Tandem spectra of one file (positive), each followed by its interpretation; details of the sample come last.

{"spectrum": "S1", "parent_mz": 239.2368, "peaks": [[67.0548, 1.00, "C5H7+ (C11H24O lost)"], [95.0839, 0.89, "C7H11+ (C9H20O lost)"], [81.0697, 0.85, "C6H9+ (C10H22O lost)"], [55.0539, 0.60, "C4H7+ (C12H24O lost)"], [69.0708, 0.52, "C5H9+ (C11H22O lost)"], [57.0709, 0.51, "C4H9+ (C12H22O lost)"], [83.0837, 0.31], [45.0305, 0.30], [79.0554, 0.26, "C6H7+ (C10H24O lost)"], [89.0575, 0.24], [109.1009, 0.23, "C8H13+ (C8H18O lost)"], [93.0695, 0.20, "C7H9+ (C9H22O lost)"], [43.0555, 0.19, "C3H7+ (C13H24O lost)"], [41.0391, 0.16, "C3H5+ (C13H26O lost)"]]}
Result: Ion C16H31O+, likely [M+H]+ of C16H30O; structure open. tR 0.5 min.

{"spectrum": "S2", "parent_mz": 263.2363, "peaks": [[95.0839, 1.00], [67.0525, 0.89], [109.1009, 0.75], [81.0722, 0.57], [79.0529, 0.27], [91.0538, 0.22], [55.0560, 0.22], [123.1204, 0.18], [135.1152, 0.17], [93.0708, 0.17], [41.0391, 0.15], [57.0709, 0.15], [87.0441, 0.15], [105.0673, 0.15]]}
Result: Composition C18H31O+; not identified further. Another ion of the same compound would help confirm this. Much of the strong signal is not assigned to this ion. tR 0.5 min.

{"spectrum": "S3", "parent_mz": 294.2419, "peaks": [[81.0672, 1.00], [93.0681, 0.91], [67.0548, 0.89, "C5H7+"], [107.0847, 0.74, "C8H11+ (C10H21NO2 lost)"], [95.0839, 0.69, "C7H11+ (C11H21NO2 lost)"], [69.0661, 0.60], [95.0483, 0.57, "C6H7O+ (C12H25NO lost)"], [71.0847, 0.51, "C5H11+"], [79.0567, 0.47], [105.0687, 0.46, "C8H9+ (C10H23NO2 lost)"], [81.0368, 0.45], [151.1127, 0.44, "C10H15O+ (C8H17NO lost)"], [85.0653, 0.41, "C5H9O+"], [121.1002, 0.40, "C9H13+ (C9H19NO2 lost)"]]}
Result: Composition C18H32NO2+; not identified further. This scan alone may not settle the call. tR 0.5 min.

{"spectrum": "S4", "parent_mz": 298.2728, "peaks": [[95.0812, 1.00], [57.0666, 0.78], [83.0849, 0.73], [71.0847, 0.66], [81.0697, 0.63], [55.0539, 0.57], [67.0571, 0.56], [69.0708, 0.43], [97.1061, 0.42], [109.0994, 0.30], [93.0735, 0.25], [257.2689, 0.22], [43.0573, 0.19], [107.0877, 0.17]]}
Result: Composition C18H36NO2+; not identified further. Much of the strong signal is not assigned to this ion. tR 0.5 min.

{"spectrum": "S5", "parent_mz": 300.2892, "peaks": [[282.2791, 1.00, "C18H36NO+ (H2O lost)"], [100.0737, 0.27], [300.2857, 0.20], [86.0584, 0.15], [57.0709, 0.05, "C4H9+"], [71.0859, 0.04, "C5H11+"]]}
Result: A weak lead: SPB 18:1;O2, C18H37NO2, [M+H]+. tR 0.5 min.

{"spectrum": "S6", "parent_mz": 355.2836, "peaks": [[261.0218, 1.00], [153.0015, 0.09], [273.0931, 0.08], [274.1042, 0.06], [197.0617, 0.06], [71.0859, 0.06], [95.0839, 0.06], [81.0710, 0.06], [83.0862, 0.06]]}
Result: Best ion formula, uncertain: C21H39O4+. Much of the strong signal is not assigned to this ion. tR 0.5 min.

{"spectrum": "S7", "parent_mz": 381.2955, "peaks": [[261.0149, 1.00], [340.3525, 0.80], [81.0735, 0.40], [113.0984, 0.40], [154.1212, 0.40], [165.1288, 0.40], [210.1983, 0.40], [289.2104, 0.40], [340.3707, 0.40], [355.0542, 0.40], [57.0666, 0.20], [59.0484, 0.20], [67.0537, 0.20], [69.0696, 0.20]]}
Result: Composition C21H42NaO4+; not identified further. Another ion of the same compound would help confirm this. Much of the strong signal is not assigned to this ion. tR 0.5 min.

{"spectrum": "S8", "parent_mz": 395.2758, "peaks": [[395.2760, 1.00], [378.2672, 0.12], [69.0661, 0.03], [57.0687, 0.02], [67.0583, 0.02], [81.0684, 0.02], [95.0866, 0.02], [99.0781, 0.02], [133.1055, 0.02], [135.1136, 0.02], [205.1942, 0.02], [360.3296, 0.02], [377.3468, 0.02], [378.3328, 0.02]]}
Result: Composition C21H40NaO5+; not identified further. Another ion of the same compound would help confirm this. tR 0.5 min.

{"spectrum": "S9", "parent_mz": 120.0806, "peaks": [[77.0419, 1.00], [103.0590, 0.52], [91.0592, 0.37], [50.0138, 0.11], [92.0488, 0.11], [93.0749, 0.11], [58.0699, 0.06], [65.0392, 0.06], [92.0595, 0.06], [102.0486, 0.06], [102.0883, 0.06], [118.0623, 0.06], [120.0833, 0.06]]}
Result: Composition C8H10N+; not identified further. This scan alone may not settle the call. Much of the strong signal is not assigned to this ion. tR 0.5 min.

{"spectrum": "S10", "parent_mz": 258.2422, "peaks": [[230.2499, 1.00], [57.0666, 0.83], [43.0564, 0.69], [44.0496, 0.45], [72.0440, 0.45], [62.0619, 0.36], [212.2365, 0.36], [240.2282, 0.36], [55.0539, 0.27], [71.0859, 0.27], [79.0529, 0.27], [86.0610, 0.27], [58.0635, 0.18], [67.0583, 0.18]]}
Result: Best ion formula, uncertain: C15H32NO2+. tR 0.5 min.

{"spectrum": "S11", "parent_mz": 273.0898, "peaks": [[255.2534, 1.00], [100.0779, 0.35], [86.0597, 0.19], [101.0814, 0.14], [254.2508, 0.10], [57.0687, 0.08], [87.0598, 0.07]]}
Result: Small ions: 86.0597 C4H8NO+, 57.0687 C4H9+. No formula scored well. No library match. tR 0.5 min.

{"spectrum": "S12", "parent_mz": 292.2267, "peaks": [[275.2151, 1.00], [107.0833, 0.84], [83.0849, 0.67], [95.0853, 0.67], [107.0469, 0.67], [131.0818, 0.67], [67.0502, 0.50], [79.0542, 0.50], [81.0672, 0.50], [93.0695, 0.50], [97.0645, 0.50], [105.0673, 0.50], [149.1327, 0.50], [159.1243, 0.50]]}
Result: Small ions: 149.1327 C11H17+, 83.0849 C6H11+, 79.0542 C6H7+. No formula scored well. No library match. tR 0.5 min.

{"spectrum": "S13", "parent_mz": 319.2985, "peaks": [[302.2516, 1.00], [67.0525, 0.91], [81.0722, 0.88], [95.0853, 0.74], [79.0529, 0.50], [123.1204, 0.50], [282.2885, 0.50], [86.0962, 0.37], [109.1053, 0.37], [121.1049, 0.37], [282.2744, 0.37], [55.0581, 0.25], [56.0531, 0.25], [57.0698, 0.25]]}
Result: Small ions: 86.0962 C5H12N+, 57.0698 C4H9+. Often a marker: 86.0962 (leucine or isoleucine immonium); isomers are possible. No formula scored well. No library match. tR 0.6 min.

{"spectrum": "S14", "parent_mz": 327.2520, "peaks": [[89.0589, 1.00], [45.0334, 0.82, "C2H5O+"], [95.0853, 0.56, "C7H11+"], [81.0710, 0.48, "C6H9+"], [129.0545, 0.27, "C6H9O3+ (C13H26O lost)"], [133.0828, 0.26], [57.0687, 0.20, "C4H9+"], [67.0583, 0.20], [109.1023, 0.20, "C8H13+"], [59.0517, 0.16], [69.0732, 0.16], [98.9872, 0.16], [41.0427, 0.12], [55.0571, 0.12]]}
Result: Best ion formula, uncertain: C19H35O4+. tR 0.6 min.

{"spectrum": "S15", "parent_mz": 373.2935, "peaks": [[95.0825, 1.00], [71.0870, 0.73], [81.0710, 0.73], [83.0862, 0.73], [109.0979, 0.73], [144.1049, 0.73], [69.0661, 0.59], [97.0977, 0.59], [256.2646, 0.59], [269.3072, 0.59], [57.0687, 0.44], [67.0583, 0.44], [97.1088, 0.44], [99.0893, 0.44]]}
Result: Composition C21H41O5+; not identified further. This scan alone may not settle the call. Much of the strong signal is not assigned to this ion. tR 0.6 min.

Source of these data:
Source: Homo sapiens
Acquired on: ABI Sciex 6600 TripleTOF
This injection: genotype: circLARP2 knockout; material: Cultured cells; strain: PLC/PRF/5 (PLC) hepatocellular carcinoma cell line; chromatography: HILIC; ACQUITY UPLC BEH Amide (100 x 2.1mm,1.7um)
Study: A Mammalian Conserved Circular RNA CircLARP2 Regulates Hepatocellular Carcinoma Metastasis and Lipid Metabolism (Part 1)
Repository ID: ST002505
